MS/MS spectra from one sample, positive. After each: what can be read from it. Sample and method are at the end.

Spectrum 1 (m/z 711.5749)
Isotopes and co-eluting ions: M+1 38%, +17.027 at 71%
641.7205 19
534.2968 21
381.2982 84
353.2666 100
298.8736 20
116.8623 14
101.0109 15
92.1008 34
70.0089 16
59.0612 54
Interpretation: Ion formula probably C40H80NaO8+. Another ion of the same compound would help confirm this. Much of the strong signal is not assigned to this ion. Retention time: 129 s. Collision energy 30.

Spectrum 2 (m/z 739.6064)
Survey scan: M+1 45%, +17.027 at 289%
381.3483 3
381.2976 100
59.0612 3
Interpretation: Ion formula C42H84NaO8+; adduct and structure open. Another ion of the same compound would help confirm this. Retention time: 130 s. Collision energy 30.

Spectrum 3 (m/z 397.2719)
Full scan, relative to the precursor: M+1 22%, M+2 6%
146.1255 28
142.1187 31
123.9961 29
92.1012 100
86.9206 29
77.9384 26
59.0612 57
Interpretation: Ion formula C21H42KO4+; adduct and structure open. Another ion of the same compound would help confirm this. Much of the strong signal is not assigned to this ion. Retention time: 130 s. Collision energy 30.

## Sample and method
Species: Homo sapiens
Instrument: Thermo Q Exactive Orbitrap
Sample metadata: method: positive ion mode, C18 reversed phase; extract: methanol; strain: A375; material: melanoma cells; chromatography: Reversed phase; Phenomenex Kinetex C18 (30 x 2.1mm,1.7 um)
Data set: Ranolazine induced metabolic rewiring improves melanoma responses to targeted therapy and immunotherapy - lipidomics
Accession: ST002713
